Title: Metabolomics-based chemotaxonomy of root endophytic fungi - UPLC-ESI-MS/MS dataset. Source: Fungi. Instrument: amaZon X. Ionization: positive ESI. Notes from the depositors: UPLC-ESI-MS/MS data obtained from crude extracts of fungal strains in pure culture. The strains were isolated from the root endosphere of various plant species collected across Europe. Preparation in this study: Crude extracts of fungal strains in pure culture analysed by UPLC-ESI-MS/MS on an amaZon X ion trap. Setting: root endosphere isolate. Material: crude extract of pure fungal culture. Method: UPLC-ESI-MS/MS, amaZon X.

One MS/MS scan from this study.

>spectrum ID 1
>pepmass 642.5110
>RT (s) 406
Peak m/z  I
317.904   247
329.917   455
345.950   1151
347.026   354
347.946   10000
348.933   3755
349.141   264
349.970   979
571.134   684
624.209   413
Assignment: Reads as inorganic or metal-containing ion. Estimated probability 0.65.
